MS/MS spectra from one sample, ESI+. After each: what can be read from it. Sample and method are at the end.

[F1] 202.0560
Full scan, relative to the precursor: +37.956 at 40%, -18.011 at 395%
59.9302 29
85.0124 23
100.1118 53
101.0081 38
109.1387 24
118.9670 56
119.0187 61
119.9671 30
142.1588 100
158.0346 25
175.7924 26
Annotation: No annotation. Retention 13.5 min. Energy setting: 35.

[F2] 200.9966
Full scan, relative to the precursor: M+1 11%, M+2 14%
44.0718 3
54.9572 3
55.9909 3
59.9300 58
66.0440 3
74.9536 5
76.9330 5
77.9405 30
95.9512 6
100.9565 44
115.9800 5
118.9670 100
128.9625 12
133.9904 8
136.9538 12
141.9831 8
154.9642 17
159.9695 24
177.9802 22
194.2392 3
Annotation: Reads as inorganic or metal-containing ion. Estimated probability 0.80. Retention 12.3 min. Energy setting: 35.

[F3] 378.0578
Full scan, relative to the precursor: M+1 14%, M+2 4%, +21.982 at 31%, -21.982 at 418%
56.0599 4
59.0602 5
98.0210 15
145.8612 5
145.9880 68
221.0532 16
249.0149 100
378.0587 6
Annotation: Ion C10H17N3NaO9S+, likely [M+Na]+ of C10H17N3O9S; structure open. Likely class: Carboxylic acids and derivatives. Estimated probability 0.85. Retention 12.9 min. Energy setting: 35.
Structure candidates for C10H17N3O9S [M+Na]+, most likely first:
  Glutathionesulfonic acid, NC(CCC(=O)NC(CS(=O)(=O)O)C(=O)NCC(=O)O)C(=O)O (0.42)
  NC(CCC(=O)O)C(=O)NC(CS(=O)(=O)O)C(=O)NCC(=O)O (in silico) (0.04)
  something else (0.54)
Peaks:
  59.0602 = C2H7N2+
  98.0210 = C2H5NNaO2+
  145.9880 = C2H5NNaO3S+
  221.0532 = C8H10N2NaO4+
  249.0149 = C5H10N2NaO6S+
  378.0587 = precursor

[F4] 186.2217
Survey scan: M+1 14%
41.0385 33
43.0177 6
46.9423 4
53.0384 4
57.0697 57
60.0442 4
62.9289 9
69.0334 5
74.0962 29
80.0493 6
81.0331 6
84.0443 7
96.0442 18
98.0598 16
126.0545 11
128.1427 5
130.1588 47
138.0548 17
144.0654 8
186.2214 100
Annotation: Ion formula C12H28N+; adduct and structure open. Likely class: Organonitrogen compounds. This scan alone may not settle the call. Estimated probability 0.97. Retention 12.8 min. Energy setting: 35.
Peaks:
  41.0385 = C3H5+
  57.0697 = C4H9+
  74.0962 = C4H12N+
  128.1427 = C8H18N+ loss of C4H10
  130.1588 = C8H20N+ loss of C4H8
  186.2214 = precursor

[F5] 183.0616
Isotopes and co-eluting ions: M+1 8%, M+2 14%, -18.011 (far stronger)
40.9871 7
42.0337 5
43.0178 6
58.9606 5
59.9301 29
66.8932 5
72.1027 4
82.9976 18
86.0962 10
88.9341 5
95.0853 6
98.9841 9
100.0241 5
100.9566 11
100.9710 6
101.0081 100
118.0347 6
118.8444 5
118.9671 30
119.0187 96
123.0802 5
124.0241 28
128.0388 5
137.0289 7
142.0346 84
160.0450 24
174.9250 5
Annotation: Small ions: 43.0178 C2H3O+. Retention 13.5 min. Energy setting: 35.

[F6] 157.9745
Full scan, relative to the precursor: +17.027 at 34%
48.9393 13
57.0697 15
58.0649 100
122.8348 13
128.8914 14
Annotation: No annotation. Retention 12.4 min. Energy setting: 35.

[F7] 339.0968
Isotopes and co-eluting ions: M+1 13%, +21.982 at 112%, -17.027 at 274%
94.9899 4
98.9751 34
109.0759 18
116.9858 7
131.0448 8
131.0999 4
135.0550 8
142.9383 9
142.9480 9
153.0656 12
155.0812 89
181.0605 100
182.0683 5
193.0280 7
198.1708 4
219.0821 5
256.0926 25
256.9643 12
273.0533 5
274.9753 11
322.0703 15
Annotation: Precursor loses NH3 to 322.0703. Small ions: 155.0812 C7H11N2O2+, 153.0656 C7H9N2O2+, 109.0759 C6H9N2+. Retention 12.9 min. Energy setting: 35.

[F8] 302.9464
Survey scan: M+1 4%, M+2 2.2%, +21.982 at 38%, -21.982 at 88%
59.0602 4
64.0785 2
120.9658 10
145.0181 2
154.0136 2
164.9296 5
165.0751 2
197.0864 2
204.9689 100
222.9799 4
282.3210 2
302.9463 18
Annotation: Probably not a sample metabolite as such: salt cluster ion, C3H7O10PNa3+. This scan alone may not settle the call. Estimated probability 0.92. Retention 12.5 min. Energy setting: 35.

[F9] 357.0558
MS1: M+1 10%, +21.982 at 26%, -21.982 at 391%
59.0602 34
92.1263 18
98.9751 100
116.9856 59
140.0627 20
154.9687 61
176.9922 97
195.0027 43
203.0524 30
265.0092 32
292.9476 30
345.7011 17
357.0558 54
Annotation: Ion formula probably C9H19NaO11P+. Retention 12.8 min. Energy setting: 35.

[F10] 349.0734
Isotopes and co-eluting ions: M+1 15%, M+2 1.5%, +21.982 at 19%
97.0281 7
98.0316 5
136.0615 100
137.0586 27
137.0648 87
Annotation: [M+H]+ of C10H14N5O7P; best candidate, uncertain: adenosine 5'-monophosphate, Nc1ncnc2c1ncn2C1OC(COP(=O)(O)O)C(O)C1O. The selected precursor is its M+1 isotope peak. Estimated probability 0.54. Retention 12.3 min. Energy setting: 35.

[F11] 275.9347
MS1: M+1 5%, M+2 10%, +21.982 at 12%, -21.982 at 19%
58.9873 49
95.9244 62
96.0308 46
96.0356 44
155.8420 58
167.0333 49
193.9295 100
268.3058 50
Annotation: Reads as inorganic or metal-containing ion. This scan alone may not settle the call. Estimated probability 0.78. Retention 13.4 min. Energy setting: 35.

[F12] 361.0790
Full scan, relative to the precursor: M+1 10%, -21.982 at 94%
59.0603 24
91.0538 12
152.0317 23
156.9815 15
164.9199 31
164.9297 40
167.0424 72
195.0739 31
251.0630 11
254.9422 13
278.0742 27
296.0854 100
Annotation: Small ions: 91.0538 C7H7+, 59.0603 C2H7N2+. Retention 12.9 min. Energy setting: 35.

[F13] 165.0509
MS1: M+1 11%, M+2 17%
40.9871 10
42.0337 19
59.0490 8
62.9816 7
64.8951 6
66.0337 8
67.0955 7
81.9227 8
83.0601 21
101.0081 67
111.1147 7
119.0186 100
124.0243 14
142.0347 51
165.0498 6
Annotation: Probably not a sample metabolite as such: magnesium adduct ion, MgC6H9N2O2+. Estimated probability 0.65. Retention 12.3 min. Energy setting: 35.

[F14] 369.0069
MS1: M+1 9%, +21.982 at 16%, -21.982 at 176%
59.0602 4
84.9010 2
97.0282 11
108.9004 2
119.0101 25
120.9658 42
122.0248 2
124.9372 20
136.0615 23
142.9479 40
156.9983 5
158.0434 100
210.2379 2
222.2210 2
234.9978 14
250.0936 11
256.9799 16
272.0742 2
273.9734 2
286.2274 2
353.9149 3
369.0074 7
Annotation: Small ions: 136.0615 C5H6N5+, 97.0282 C5H5O2+. Retention 12.3 min. Energy setting: 35.

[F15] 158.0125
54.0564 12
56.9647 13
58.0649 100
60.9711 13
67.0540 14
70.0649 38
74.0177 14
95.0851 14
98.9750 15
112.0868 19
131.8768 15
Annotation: Not annotated. The spectrum may be mixed. Retention 12.9 min. Energy setting: 35.

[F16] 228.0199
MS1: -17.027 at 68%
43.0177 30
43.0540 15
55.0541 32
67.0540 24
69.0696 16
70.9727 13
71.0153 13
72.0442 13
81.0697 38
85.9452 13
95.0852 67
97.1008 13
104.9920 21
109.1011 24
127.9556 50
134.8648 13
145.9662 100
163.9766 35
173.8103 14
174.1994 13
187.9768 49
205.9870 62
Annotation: No confident match or formula. Retention 13.2 min. Energy setting: 35.

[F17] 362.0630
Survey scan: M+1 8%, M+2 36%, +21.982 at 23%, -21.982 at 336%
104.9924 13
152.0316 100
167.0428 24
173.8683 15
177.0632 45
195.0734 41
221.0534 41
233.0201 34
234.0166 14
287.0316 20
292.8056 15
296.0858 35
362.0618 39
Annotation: Likely NC(CCC(=O)NC(CS(=O)O)C(=O)NCC(=O)O)C(=O)O or a close isomer (C10H17N3O8S, [M+Na]+). Estimated probability 0.71. Retention 13.0 min. Energy setting: 35.
Structure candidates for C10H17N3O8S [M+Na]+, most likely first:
  NC(CCC(=O)NC(CS(=O)O)C(=O)NCC(=O)O)C(=O)O (0.71)
  something else (0.29)
Peaks:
  152.0316 = C5H7NNaO3+
  167.0428 = C5H8N2NaO3+
  177.0632 = C7H10N2NaO2+
  195.0734 = C7H12N2NaO3+
  221.0534 = C8H10N2NaO4+
  233.0201 = C5H10N2NaO5S+
  287.0316 = C10H11N2O6S+ loss of H6NNaO2
  362.0618 = precursor

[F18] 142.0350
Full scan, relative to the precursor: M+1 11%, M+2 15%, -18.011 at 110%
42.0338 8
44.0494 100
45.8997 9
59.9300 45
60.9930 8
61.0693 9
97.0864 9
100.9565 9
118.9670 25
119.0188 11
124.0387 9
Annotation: Not annotated. Retention 13.4 min. Energy setting: 35.

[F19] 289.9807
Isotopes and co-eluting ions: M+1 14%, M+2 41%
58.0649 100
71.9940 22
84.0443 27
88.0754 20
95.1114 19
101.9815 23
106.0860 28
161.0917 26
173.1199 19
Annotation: Small ions: 88.0754 C4H10NO+, 84.0443 C4H6NO+, 58.0649 C3H8N+. Retention 12.3 min. Energy setting: 35.

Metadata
Organism: Homo sapiens
MS platform: Thermo Orbitrap Fusion Lumos Tribrid
Health: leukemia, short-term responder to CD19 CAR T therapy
Material: CAR-T cells
Method: HILIC positive mode
Treatment: rapamycin (mTOR inhibitor)
This injection: outcome: Short term responders
Title: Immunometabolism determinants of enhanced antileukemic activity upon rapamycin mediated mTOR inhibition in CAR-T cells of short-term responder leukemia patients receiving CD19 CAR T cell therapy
